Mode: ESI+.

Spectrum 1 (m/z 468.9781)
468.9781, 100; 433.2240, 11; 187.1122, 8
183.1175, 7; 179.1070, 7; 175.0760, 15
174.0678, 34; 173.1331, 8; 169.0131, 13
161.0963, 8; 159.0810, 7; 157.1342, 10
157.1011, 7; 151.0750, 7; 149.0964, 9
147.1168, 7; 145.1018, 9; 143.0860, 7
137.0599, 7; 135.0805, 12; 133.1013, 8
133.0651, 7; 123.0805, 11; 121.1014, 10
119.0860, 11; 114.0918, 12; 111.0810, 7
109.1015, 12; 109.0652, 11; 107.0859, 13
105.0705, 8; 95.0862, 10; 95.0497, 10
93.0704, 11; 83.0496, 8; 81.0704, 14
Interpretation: Low-mass fragments fit 173.1331 C13H17+, 161.0963 C11H13O+, 157.1342 C8H17N2O+, 149.0964 C10H13O+, 143.0860 C11H11+, 135.0805 C9H11O+, 123.0805 C8H11O+, 119.0860 C9H11+, 114.0918 C6H12NO+, 111.0810 C7H11O+, 109.1015 C8H13+, 109.0652 C7H9O+, 107.0859 C8H11+, 105.0705 C8H9+, 95.0862 C7H11+, 95.0497 C6H7O+, 93.0704 C7H9+, 83.0496 C5H7O+, 81.0704 C6H9+. Retention time: 490 s.

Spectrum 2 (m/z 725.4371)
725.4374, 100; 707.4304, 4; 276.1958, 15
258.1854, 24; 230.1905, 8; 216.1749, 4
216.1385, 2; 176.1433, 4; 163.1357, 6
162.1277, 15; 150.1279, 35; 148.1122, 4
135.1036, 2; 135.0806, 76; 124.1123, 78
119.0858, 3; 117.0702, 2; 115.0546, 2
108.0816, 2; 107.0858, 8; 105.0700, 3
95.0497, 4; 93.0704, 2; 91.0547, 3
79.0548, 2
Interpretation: Low-mass fragments fit 150.1279 C10H16N+, 148.1122 C10H14N+, 135.0806 C9H11O+, 124.1123 C8H14N+, 107.0858 C8H11+. Retention time: 491 s.

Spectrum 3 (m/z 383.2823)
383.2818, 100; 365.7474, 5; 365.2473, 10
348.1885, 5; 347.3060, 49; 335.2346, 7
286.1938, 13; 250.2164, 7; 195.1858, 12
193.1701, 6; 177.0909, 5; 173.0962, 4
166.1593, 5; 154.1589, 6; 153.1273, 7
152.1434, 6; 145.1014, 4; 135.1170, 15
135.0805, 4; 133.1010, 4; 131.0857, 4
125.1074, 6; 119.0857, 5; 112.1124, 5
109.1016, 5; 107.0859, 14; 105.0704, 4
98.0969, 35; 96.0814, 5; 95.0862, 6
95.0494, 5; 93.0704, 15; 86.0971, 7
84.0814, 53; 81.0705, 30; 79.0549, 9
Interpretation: Losses from the precursor: HCl to 347.3060. Low-mass fragments fit 173.0962 C12H13O+, 166.1593 C11H20N+, 135.1170 C10H15+, 135.0805 C9H11O+, 131.0857 C10H11+, 125.1074 C7H13N2+, 119.0857 C9H11+, 112.1124 C7H14N+, 109.1016 C8H13+, 107.0859 C8H11+, 105.0704 C8H9+, 98.0969 C6H12N+, 96.0814 C6H10N+, 95.0862 C7H11+, 95.0494 C6H7O+, 93.0704 C7H9+, 86.0971 C5H12N+, 84.0814 C5H10N+, 81.0705 C6H9+, 79.0549 C6H7+. Retention time: 504 s.

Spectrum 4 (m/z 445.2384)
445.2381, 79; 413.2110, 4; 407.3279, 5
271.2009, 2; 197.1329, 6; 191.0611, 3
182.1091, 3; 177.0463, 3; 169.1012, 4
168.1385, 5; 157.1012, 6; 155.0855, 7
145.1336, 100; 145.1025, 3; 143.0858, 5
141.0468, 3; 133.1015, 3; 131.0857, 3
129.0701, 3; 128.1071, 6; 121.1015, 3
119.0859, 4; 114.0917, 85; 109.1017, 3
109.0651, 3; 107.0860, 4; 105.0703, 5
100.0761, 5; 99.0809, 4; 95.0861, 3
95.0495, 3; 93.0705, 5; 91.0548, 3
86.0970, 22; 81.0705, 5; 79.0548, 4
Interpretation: Low-mass fragments fit 168.1385 C10H18NO+, 145.1336 C7H17N2O+, 128.1071 C7H14NO+, 114.0917 C6H12NO+, 105.0703 C8H9+, 100.0761 C5H10NO+, 86.0970 C5H12N+, 81.0705 C6H9+. Retention time: 504 s.

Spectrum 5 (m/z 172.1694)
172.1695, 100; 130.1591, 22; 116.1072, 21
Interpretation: Ion C10H22NO+, likely [M+H]+ of C10H21NO; structure open. Retention time: 503 s.
Annotated peaks: 116.1072 = C6H14NO+ (loss of C4H8) | 130.1591 = C8H20N+ (loss of C2H2O) | 172.1695 = C10H22NO+ precursor
Chance of each structure for C10H21NO [M+H]+: N,N-Dibutylacetamide, CCCCN(CCCC)C(C)=O: 0.39 | other: 0.61

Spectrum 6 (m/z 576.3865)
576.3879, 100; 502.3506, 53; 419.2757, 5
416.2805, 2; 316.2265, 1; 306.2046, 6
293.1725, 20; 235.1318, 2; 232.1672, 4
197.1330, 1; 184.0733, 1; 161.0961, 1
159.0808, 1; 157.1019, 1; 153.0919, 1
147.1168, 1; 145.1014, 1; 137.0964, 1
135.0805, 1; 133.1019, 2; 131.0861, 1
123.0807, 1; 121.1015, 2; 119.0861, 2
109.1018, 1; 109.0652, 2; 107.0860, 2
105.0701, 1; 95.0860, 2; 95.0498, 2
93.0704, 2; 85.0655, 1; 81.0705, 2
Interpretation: Ion C31H55NNaO7+, likely [M+Na]+ of C31H55NO7; structure open. Retention time: 503 s.
Annotated peaks: 107.0860 = C8H11+ | 232.1672 = C13H23NNaO+ | 235.1318 = C12H20NaO3+ | 293.1725 = C15H26NaO4+ | 306.2046 = C16H29NNaO3+ | 502.3506 = C28H49NNaO5+ (loss of C3H6O2) | 576.3879 = C31H55NNaO7+ precursor

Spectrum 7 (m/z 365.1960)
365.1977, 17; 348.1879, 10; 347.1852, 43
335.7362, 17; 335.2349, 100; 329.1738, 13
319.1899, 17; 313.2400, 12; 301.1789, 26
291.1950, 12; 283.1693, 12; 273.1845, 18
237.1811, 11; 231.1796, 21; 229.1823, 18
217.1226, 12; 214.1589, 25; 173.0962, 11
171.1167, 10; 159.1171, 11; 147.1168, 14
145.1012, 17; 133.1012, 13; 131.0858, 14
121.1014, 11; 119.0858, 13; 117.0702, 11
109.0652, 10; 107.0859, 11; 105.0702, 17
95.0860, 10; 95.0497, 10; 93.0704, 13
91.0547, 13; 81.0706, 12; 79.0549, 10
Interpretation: Ion C20H29O6+, likely [M+H]+ of C20H28O6; structure open. Retention time: 483 s.

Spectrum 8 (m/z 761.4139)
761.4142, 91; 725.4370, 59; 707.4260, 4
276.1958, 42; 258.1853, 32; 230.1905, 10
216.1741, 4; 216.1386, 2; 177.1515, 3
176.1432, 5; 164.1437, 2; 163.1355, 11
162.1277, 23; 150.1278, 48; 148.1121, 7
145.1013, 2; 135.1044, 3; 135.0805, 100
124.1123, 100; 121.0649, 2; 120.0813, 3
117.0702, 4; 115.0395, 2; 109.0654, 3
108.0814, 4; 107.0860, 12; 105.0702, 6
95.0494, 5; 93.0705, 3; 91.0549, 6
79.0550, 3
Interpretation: Low-mass fragments fit 150.1278 C10H16N+, 135.0805 C9H11O+, 124.1123 C8H14N+, 107.0860 C8H11+, 105.0702 C8H9+, 91.0549 C7H7+. Retention time: 496 s.

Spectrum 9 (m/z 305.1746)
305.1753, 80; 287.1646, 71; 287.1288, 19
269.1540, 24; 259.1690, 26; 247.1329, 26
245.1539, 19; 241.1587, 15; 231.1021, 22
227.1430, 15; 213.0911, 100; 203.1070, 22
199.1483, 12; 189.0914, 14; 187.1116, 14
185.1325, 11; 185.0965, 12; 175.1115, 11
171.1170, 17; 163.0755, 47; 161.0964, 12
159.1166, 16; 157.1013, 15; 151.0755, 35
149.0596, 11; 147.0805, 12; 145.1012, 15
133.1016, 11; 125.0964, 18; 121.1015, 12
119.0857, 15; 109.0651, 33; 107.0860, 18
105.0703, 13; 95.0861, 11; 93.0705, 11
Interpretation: Ion formula C18H25O4+; adduct and structure open. Retention time: 505 s.
Annotated peaks: 93.0705 = C7H9+ | 95.0861 = C7H11+ | 105.0703 = C8H9+ | 107.0860 = C8H11+ (loss of C10H14O4) | 109.0651 = C7H9O+ (loss of C11H16O3) | 119.0857 = C9H11+ (loss of C9H14O4) | 125.0964 = C8H13O+ (loss of C10H12O3) | 147.0805 = C10H11O+ (loss of C8H14O3) | 149.0596 = C9H9O2+ (loss of C9H16O2) | 151.0755 = C9H11O2+ (loss of C9H14O2) | 157.1013 = C12H13+ (loss of C6H12O4) | 159.1166 = C12H15+ (loss of C6H10O4) | 161.0964 = C11H13O+ (loss of C7H12O3) | 163.0755 = C10H11O2+ (loss of C8H14O2) | 171.1170 = C13H15+ (loss of C5H10O4) | 175.1115 = C12H15O+ (loss of C6H10O3) | 185.0965 = C13H13O+ (loss of C5H12O3) | 185.1325 = C14H17+ (loss of C4H8O4) | 187.1116 = C13H15O+ (loss of C5H10O3) | 189.0914 = C12H13O2+ (loss of C6H12O2) | 199.1483 = C15H19+ (loss of C3H6O4) | 203.1070 = C13H15O2+ (loss of C5H10O2) | 227.1430 = C16H19O+ (loss of C2H6O3) | 231.1021 = C14H15O3+ (loss of C4H10O) | 241.1587 = C17H21O+ (loss of CH2O2 + H2O) | 245.1539 = C16H21O2+ (loss of C2H4O2) | 247.1329 = C15H19O3+ (loss of C3H6O) | 269.1540 = C18H21O2+ (loss of 2 H2O) | 287.1646 = C18H23O3+ (loss of H2O) | 305.1753 = C18H25O4+ precursor

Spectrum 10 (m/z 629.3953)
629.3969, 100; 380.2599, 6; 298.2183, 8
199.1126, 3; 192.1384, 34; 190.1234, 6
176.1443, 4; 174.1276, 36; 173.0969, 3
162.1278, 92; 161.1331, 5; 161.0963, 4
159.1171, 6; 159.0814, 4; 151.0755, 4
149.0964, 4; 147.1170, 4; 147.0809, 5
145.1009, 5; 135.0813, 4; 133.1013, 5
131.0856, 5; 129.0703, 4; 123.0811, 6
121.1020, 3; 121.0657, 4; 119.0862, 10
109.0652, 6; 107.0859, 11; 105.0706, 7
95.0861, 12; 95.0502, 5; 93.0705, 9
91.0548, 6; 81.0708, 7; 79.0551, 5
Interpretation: Low-mass fragments fit 162.1278 C11H16N+, 161.1331 C12H17+, 159.1171 C12H15+, 131.0856 C10H11+, 123.0811 C8H11O+, 119.0862 C9H11+, 109.0652 C7H9O+, 107.0859 C8H11+, 105.0706 C8H9+, 95.0861 C7H11+, 93.0705 C7H9+, 91.0548 C7H7+. Retention time: 494 s.

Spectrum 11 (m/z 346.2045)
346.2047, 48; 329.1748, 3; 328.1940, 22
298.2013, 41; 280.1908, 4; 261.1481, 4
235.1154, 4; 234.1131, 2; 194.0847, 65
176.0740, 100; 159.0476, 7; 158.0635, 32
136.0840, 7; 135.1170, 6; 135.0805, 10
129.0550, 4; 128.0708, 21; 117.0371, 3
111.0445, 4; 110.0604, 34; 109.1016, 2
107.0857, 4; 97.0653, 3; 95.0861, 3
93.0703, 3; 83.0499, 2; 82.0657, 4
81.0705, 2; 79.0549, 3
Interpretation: Best ion formula, uncertain: C17H32NO4S+. Retention time: 487 s.
Annotated peaks: 107.0857 = C8H11+ | 110.0604 = C6H8NO+ | 111.0445 = C6H7O2+ | 128.0708 = C6H10NO2+ | 135.0805 = C9H11O+ | 135.1170 = C10H15+ | 158.0635 = C7H12NOS+ (loss of C10H20O3) | 159.0476 = C7H11O2S+ (loss of C10H21NO2) | 176.0740 = C7H14NO2S+ (loss of C10H18O2) | 194.0847 = C7H16NO3S+ (loss of C10H16O) | 235.1154 = C14H19OS+ (loss of C3H13NO3) | 298.2013 = C16H28NO4+ (loss of CH4S) | 346.2047 = C17H32NO4S+ precursor

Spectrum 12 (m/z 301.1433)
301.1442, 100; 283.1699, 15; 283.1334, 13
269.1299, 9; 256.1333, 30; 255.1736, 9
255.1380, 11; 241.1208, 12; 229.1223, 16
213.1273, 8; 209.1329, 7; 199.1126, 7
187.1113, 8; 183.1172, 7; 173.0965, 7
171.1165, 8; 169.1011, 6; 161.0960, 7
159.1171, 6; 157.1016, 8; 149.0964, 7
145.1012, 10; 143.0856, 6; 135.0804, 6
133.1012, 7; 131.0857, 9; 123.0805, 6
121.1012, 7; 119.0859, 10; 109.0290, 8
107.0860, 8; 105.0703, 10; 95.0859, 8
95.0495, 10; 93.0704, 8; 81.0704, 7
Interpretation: Ion formula C18H21O4+; adduct and structure open. Retention time: 488 s.
Annotated peaks: 81.0704 = C6H9+ | 93.0704 = C7H9+ | 95.0495 = C6H7O+ | 95.0859 = C7H11+ | 105.0703 = C8H9+ (loss of C10H12O4) | 107.0860 = C8H11+ (loss of C10H10O4) | 109.0290 = C6H5O2+ (loss of C12H16O2) | 119.0859 = C9H11+ (loss of C9H10O4) | 123.0805 = C8H11O+ (loss of C10H10O3) | 131.0857 = C10H11+ (loss of C8H10O4) | 135.0804 = C9H11O+ (loss of C9H10O3) | 143.0856 = C11H11+ (loss of C7H10O4) | 149.0964 = C10H13O+ (loss of C8H8O3) | 157.1016 = C12H13+ (loss of C6H8O4) | 159.1171 = C12H15+ (loss of C6H6O4) | 161.0960 = C11H13O+ (loss of C7H8O3) | 169.1011 = C13H13+ (loss of C5H8O4) | 171.1165 = C13H15+ (loss of C5H6O4) | 173.0965 = C12H13O+ (loss of C6H8O3) | 183.1172 = C14H15+ (loss of C4H6O4) | 199.1126 = C14H15O+ (loss of C4H6O3) | 209.1329 = C16H17+ (loss of C2H4O4) | 213.1273 = C15H17O+ (loss of C3H4O3) | 229.1223 = C15H17O2+ (loss of C3H4O2) | 255.1380 = C17H19O2+ (loss of CH2O2) | 283.1334 = C18H19O3+ (loss of H2O) | 301.1442 = C18H21O4+ precursor

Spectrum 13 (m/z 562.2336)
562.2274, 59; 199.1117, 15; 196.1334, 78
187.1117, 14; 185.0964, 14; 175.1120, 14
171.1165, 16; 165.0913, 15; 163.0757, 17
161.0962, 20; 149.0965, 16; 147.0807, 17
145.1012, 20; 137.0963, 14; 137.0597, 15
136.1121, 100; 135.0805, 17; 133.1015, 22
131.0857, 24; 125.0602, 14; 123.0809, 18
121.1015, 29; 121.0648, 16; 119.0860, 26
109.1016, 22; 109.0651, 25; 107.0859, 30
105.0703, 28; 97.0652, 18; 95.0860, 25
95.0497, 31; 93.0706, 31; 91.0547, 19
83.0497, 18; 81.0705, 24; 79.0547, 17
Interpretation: Ranked ion formulas (unconfirmed): C21H40NO16+ (100% of fragment height); C34H32N3O5+ (100% of fragment height). If C21H40NO16+: assigned ions: 199.1117 C14H15O+, 196.1334 C11H18NO2+, 187.1117 C13H15O+, 185.0964 C13H13O+, 175.1120 C12H15O+, 171.1165 C13H15+, 165.0913 C10H13O2+, 163.0757 C10H11O2+, 161.0962 C11H13O+, 149.0965 C10H13O+, 147.0807 C10H11O+, 137.0963 C9H13O+, 137.0597 C8H9O2+, 136.1121 C9H14N+, 135.0805 C9H11O+, 131.0857 C10H11+, 125.0602 C7H9O2+, 123.0809 C8H11O+, 121.0648 C8H9O+, 119.0860 C9H11+, 109.1016 C8H13+, 109.0651 C7H9O+, 107.0859 C8H11+, 105.0703 C8H9+, 97.0652 C6H9O+, 95.0860 C7H11+, 95.0497 C6H7O+, 93.0706 C7H9+, 91.0547 C7H7+, 83.0497 C5H7O+, 81.0705 C6H9+, 79.0547 C6H7+. Retention time: 496 s.

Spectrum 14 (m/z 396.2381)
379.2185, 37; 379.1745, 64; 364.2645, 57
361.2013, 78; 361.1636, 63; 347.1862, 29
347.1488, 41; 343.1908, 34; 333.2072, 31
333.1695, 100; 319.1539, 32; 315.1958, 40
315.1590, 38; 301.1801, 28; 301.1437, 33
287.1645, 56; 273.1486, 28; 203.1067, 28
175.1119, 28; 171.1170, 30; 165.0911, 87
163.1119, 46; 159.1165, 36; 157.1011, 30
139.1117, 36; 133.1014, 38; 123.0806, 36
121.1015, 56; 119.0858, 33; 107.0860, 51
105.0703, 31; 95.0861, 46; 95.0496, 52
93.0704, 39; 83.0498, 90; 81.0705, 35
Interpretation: Ion C21H34NO6+, likely [M+NH4]+ of C21H30O6; structure open. Retention time: 494 s.
Annotated peaks: 81.0705 = C6H9+ | 83.0498 = C5H7O+ | 93.0704 = C7H9+ | 95.0496 = C6H7O+ | 95.0861 = C7H11+ | 105.0703 = C8H9+ | 107.0860 = C8H11+ | 119.0858 = C9H11+ | 123.0806 = C8H11O+ | 139.1117 = C9H15O+ | 157.1011 = C12H13+ | 159.1165 = C12H15+ | 163.1119 = C11H15O+ | 165.0911 = C10H13O2+ | 171.1170 = C13H15+ | 175.1119 = C12H15O+ | 203.1067 = C13H15O2+ (loss of C8H19NO4) | 287.1645 = C18H23O3+ (loss of C3H11NO3) | 301.1437 = C18H21O4+ (loss of C3H13NO2) | 301.1801 = C19H25O3+ (loss of C2H9NO3) | 315.1958 = C20H27O3+ (loss of CH7NO3) | 333.2072 = C20H29O4+ (loss of CH5NO2) | 343.1908 = C21H27O4+ (loss of 2 H2O + NH3) | 347.1862 = C20H27O5+ (loss of CH7NO) | 361.2013 = C21H29O5+ (loss of H2O + NH3)

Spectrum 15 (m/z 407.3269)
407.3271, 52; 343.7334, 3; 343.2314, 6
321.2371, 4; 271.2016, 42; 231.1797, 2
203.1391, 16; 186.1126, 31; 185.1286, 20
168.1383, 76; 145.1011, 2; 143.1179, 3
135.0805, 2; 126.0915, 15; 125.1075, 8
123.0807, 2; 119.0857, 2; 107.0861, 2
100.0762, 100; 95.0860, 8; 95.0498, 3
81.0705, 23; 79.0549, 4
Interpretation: Ion C24H43N2O3+, likely [M+H]+ of C24H42N2O3; structure open. Retention time: 493 s.
Annotated peaks: 81.0705 = C6H9+ | 95.0860 = C7H11+ | 100.0762 = C5H10NO+ | 125.1075 = C7H13N2+ | 126.0915 = C7H12NO+ | 168.1383 = C10H18NO+ | 185.1286 = C9H17N2O2+ | 186.1126 = C9H16NO3+ | 203.1391 = C9H19N2O3+ | 271.2016 = C14H27N2O3+ (loss of C10H16) | 407.3271 = C24H43N2O3+ precursor

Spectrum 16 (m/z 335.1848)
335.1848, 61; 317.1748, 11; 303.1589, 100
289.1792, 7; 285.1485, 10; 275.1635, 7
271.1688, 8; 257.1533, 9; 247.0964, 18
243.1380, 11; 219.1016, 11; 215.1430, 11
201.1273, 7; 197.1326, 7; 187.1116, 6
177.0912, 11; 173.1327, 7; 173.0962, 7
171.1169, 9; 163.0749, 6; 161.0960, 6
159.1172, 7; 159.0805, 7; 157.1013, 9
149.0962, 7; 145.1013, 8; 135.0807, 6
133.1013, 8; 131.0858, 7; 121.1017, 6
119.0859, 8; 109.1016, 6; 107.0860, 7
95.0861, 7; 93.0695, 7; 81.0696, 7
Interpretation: Ion formula C19H27O5+; adduct and structure open. Retention time: 504 s.

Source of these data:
Source given for the study: environmental samples
Instrument: Q Exactive
Preparation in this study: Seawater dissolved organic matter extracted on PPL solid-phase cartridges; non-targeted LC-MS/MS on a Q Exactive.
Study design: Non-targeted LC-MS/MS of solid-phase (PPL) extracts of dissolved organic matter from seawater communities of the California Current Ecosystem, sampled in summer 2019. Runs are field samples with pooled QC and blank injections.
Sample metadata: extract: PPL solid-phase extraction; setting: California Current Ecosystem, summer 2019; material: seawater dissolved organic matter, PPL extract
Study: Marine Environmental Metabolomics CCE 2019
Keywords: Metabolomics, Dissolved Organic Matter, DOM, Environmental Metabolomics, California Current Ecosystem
